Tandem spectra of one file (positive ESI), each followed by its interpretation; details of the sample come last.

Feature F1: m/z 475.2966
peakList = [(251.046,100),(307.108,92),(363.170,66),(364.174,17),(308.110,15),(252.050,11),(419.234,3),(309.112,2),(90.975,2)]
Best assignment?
Likely formula C28H43O4P ([M+H]+, ion C28H44O4P+). Retention 7.8 min.
Assigned peaks: 307.108 C16H20O4P+ | 363.170 C20H28O4P+
Possible structures for C28H43O4P [M+H]+ (probability): bis(2,4-ditert-butylphenyl) hydrogen phosphate, CC(C)(C)c1ccc(OP(=O)(O)Oc2ccc(C(C)(C)C)cc2C(C)(C)C)c(C(C)(C)C)c1, p=0.30 | bis(2,6-ditert-butylphenyl) hydrogen phosphate, CC(C)(C)c1cccc(C(C)(C)C)c1OP(=O)(O)Oc1c(C(C)(C)C)cccc1C(C)(C)C, p=0.07 | CC(C)(C)CC(C)(C)c1ccc(OP(=O)(O)Oc2ccc(C(C)(C)CC(C)(C)C)cc2)cc1, p=0.04 | bis(3,5-ditert-butylphenyl) hydrogen phosphate, CC(C)(C)c1cc(OP(=O)(O)Oc2cc(C(C)(C)C)cc(C(C)(C)C)c2)cc(C(C)(C)C)c1, p=0.03 | none of these, p=0.56

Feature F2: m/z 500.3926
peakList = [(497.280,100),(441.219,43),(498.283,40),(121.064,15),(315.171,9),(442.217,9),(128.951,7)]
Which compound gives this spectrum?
Ion formula probably C28H54NO6+. A better scan would help confirm this. Much of the strong signal is not assigned to this ion. Retention 7.8 min.

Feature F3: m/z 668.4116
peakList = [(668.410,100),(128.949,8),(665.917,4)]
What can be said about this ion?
Ion formula probably C36H62NO8S+. A better scan would help confirm this. Retention 8.0 min.

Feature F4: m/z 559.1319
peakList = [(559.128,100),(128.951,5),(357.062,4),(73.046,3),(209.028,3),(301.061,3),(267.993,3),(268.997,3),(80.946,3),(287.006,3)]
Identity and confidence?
Likely siloxane background ion. A better scan would help confirm this. Retention 8.2 min.

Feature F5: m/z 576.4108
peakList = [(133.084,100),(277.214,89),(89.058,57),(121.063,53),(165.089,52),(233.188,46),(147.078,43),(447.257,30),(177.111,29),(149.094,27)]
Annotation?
Tentatively Anapoe-X-114, CC(C)(C)CC(C)(C)c1ccc(OCCOCCOCCOCCOCCOCCOCCOCCO)cc1 (C30H54O9, [M+NH4]+). Retention 6.7 min.
Assigned peaks: 89.058 C4H9O2+ | 121.063 C8H9O+ | 133.084 C6H13O3+ | 147.078 C10H11O+ | 149.094 C10H13O+ | 165.089 C10H13O2+ | 177.111 C8H17O4+ | 233.188 C16H25O+ | 277.214 C18H29O2+ | 447.257 C22H39O9+
Possible structures for C30H54O9 [M+NH4]+ (probability): Anapoe-X-114, CC(C)(C)CC(C)(C)c1ccc(OCCOCCOCCOCCOCCOCCOCCOCCO)cc1, p=0.58 | none of these, p=0.42

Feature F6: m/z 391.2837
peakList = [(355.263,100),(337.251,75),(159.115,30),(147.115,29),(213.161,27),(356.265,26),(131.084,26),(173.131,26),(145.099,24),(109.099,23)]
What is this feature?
Likely formula C24H38O4 ([M+H]+, ion C24H39O4+). Class: Steroids and steroid derivatives. Retention 5.5 min.
Assigned peaks: 109.099 C8H13+ | 131.084 C10H11+ | 145.099 C11H13+ | 147.115 C11H15+ | 159.115 C12H15+ | 173.131 C13H17+ | 213.161 C16H21+ | 337.251 C24H33O+
Possible structures (probability): CC(CCC(=O)O)C1CCC2C3CC(=O)C4CC(O)CCC4(C)C3CCC12C as [M+H]+, p=0.16 | 3beta,7beta-Dihydroxychol-5-en-24-oic Acid, CC(CCC(=O)O)C1CCC2C3C(O)C=C4CC(O)CCC4(C)C3CCC12C as [M+H]+, p=0.06 | Muricholic acid, CC(CCC(=O)O)C1CCC2C3C(O)C(O)C4CC(O)CCC4(C)C3CCC12C as [M+H-H2O]+, p=0.04 | 12alpha-hydroxy-3-oxo-5beta-cholan-24-oate, CC(CCC(=O)O)C1CCC2C3CCC4CC(=O)CCC4(C)C3CC(O)C12C as [M+H]+, p=0.04 | none of these, p=0.70

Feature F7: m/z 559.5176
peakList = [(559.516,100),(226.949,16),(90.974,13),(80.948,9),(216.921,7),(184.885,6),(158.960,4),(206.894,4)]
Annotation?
Likely inorganic or metal-containing ion. Retention 10.7 min.

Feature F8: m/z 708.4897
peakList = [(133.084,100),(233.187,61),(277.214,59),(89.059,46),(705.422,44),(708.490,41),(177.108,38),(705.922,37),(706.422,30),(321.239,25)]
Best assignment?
Likely formula C36H66O12 ([M+NH4]+, ion C36H70NO12+). A better scan would help confirm this. Retention 6.8 min.
Assigned peaks: 89.059 C4H9O2+ | 133.084 C6H13O3+ | 233.187 C16H25O+ | 277.214 C18H29O2+ | 321.239 C20H33O3+
Possible structures for C36H66O12 [M+NH4]+ (probability): Octoxynol-11, CC(C)(C)CC(C)(C)c1ccc(OCCOCCOCCOCCOCCOCCOCCOCCOCCOCCOCCO)cc1, p=0.42 | CCCCCCCCc1ccc(OCCOCCOCCOCCOCCOCCOCCOCCOCCOCCOCCO)cc1, p=0.09 | none of these, p=0.49

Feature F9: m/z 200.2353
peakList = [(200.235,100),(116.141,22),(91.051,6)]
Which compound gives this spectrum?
Ion formula probably C13H30N+. A better scan would help confirm this. Retention 10.5 min.

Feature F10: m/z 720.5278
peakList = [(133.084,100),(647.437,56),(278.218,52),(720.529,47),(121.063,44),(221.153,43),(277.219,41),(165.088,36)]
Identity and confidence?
Likely formula C38H70O11 ([M+NH4]+, ion C38H74NO11+). A better scan would help confirm this. Retention 7.7 min.
Assigned peaks: 121.063 C8H9O+ | 165.088 C10H13O2+ | 221.153 C14H21O2+

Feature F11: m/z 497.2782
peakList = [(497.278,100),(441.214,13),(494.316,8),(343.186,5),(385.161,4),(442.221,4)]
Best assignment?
The ion is C28H43NaO4P+. This ion alone may not settle the call. Retention 7.8 min.

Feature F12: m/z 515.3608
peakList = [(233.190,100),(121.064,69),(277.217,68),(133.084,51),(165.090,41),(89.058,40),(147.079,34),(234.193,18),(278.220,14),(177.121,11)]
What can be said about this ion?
The ion is C28H51O8+. Retention 6.6 min.
Assigned peaks: 121.064 C8H9O+ | 147.079 C10H11O+ | 165.090 C10H13O2+

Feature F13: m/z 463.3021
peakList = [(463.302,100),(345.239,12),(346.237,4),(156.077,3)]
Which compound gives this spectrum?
Ion formula probably C25H44NaO6+. Retention 7.0 min.

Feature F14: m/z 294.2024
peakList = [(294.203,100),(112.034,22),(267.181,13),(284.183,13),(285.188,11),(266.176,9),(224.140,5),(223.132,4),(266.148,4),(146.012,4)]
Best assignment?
The ion is C15H29NNaO3+. Retention 6.2 min.

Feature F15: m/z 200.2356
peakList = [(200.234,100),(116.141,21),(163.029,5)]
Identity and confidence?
Ion formula probably C13H30N+. Class: Organonitrogen compounds. Retention 10.0 min.
Assigned peaks: 116.141 C7H18N+ | 200.234 precursor

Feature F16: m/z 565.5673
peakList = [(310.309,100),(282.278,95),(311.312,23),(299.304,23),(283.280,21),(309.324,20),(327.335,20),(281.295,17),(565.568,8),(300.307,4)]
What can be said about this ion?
Likely N-[2-(hexadecanoylamino)ethyl]octadecanamide, CCCCCCCCCCCCCCCCCC(=O)NCCNC(=O)CCCCCCCCCCCCCCC or a close isomer (C36H72N2O2, [M+H]+). Retention 9.5 min.
Assigned peaks: 282.278 C18H36NO+ | 299.304 C18H39N2O+ | 309.324 C20H41N2+ | 310.309 C20H40NO+ | 327.335 C20H43N2O+
Possible structures for C36H72N2O2 [M+H]+ (probability): N-[2-(hexadecanoylamino)ethyl]octadecanamide, CCCCCCCCCCCCCCCCCC(=O)NCCNC(=O)CCCCCCCCCCCCCCC, p=0.73 | none of these, p=0.27

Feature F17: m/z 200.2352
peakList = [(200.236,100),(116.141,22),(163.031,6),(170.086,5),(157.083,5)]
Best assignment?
The ion is C13H30N+. Class: Organonitrogen compounds. A better scan would help confirm this. Retention 11.1 min.
Assigned peaks: 116.141 C7H18N+ | 200.236 precursor

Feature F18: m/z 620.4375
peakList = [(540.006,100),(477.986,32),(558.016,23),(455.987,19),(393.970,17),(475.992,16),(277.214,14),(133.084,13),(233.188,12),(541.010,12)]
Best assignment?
The ion is C32H62NO10+. A better scan would help confirm this. Much of the strong signal is not assigned to this ion. Retention 6.8 min.

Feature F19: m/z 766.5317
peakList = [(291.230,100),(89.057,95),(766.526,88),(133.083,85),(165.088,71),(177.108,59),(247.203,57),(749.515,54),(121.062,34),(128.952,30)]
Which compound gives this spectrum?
Ion formula probably C39H76NO13+. Retention 6.9 min.
Assigned peaks: 121.062 C8H9O+ | 133.083 C6H13O3+ | 165.088 C10H13O2+ | 247.203 C17H27O+ | 291.230 C19H31O2+ | 766.526 precursor

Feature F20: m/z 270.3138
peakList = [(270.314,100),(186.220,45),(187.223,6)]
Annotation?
The ion is C18H40N+. Class: Organonitrogen compounds. Retention 10.6 min.
Assigned peaks: 186.220 C12H28N+ | 270.314 precursor

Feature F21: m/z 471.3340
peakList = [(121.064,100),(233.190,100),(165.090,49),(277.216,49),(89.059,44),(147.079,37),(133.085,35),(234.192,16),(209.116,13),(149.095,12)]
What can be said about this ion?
Likely formula C26H46O7 ([M+H]+, ion C26H47O7+). A better scan would help confirm this. Retention 6.6 min.
Assigned peaks: 121.064 C8H9O+ | 147.079 C10H11O+ | 149.095 C10H13O+ | 165.090 C10H13O2+ | 209.116 C12H17O3+
Possible structures for C26H46O7 [M+H]+ (probability): CC(C)(C)CC(C)(C)c1ccc(OCCOCCOCCOCCOCCOCCO)cc1, p=0.46 | none of these, p=0.54

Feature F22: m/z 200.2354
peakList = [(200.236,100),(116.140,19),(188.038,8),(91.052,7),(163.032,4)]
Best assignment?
The ion is C13H30N+. A better scan would help confirm this. Retention 10.5 min.

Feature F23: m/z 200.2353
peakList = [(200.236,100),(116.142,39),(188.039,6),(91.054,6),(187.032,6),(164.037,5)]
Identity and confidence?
The ion is C13H30N+. A better scan would help confirm this. Retention 10.0 min.
Assigned peaks: 116.142 C7H18N+ | 200.236 precursor

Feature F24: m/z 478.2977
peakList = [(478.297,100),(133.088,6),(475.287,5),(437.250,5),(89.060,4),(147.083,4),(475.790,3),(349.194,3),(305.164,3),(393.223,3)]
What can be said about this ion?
Formula: undetermined. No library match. Retention 6.1 min.

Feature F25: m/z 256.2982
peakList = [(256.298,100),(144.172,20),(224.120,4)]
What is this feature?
The ion is C17H38N+. A better scan would help confirm this. Retention 5.5 min.
Assigned peaks: 144.172 C9H22N+ | 256.298 precursor

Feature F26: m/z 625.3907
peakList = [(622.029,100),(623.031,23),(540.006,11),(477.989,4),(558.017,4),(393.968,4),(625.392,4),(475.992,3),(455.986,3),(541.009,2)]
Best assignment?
Ion formula probably C32H58NaO10+. This ion alone may not settle the call. Much of the strong signal is not assigned to this ion. Retention 7.4 min.

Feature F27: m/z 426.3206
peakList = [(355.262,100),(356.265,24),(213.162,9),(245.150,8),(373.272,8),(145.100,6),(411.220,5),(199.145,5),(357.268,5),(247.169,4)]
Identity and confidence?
The ion is C24H44NO5+. A better scan would help confirm this. Retention 5.2 min.

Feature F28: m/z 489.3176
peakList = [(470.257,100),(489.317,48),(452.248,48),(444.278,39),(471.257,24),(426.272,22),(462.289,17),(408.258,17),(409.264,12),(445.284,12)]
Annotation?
Ion formula probably C27H46NaO6+. A better scan would help confirm this. Retention 5.2 min.

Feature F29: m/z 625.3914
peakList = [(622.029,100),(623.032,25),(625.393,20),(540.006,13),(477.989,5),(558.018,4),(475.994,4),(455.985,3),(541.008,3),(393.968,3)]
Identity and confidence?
Ion formula probably C34H57O10+. This spectrum alone may not be enough to confirm it. Much of the strong signal is not assigned to this ion. Retention 6.1 min.

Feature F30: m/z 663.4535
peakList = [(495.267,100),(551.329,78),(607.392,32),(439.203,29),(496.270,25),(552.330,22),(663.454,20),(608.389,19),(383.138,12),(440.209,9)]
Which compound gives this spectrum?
The ion is C42H64O4P+. A better scan would help confirm this. Retention 10.9 min.

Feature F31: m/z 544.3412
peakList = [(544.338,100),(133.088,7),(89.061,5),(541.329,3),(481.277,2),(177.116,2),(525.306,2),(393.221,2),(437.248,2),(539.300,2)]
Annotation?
Ion formula probably C30H51KNO5+. This ion alone may not settle the call. Retention 6.2 min.

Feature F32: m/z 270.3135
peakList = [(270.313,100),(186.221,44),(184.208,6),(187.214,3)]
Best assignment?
The ion is C18H40N+. A better scan would help confirm this. Retention 10.7 min.

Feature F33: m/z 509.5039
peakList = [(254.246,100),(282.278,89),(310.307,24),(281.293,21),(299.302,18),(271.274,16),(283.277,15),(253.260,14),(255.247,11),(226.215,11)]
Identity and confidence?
Tentatively N-[2-(tetradecanoylamino)ethyl]hexadecanamide, CCCCCCCCCCCCCCCC(=O)NCCNC(=O)CCCCCCCCCCCCC or a related isomer (C32H64N2O2, [M+H]+). Retention 10.5 min.
Assigned peaks: 226.215 C14H28NO+ | 253.260 C16H33N2+ | 254.246 C16H32NO+ | 271.274 C16H35N2O+ | 281.293 C18H37N2+ | 282.278 C18H36NO+ | 299.302 C18H39N2O+ | 310.307 C20H40NO+
Possible structures for C32H64N2O2 [M+H]+ (probability): N-[2-(tetradecanoylamino)ethyl]hexadecanamide, CCCCCCCCCCCCCCCC(=O)NCCNC(=O)CCCCCCCCCCCCC, p=0.50 | none of these, p=0.50

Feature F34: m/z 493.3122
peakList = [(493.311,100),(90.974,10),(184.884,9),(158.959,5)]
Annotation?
The ion is C26H46NaO7+. This ion alone may not settle the call. Retention 10.9 min.

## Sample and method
Source: Homo sapiens
MS platform: maXis
Preparation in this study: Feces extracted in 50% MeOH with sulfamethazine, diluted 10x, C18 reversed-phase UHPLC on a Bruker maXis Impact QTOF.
Material: feces
Method: C18 RP-UHPLC, Bruker maXis Impact
Clinical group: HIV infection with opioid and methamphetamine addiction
Extract: 50% methanol
Treatment: no buffer
Study: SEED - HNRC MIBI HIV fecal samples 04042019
Tags: CMI, SEED, HIV, fecal, Human
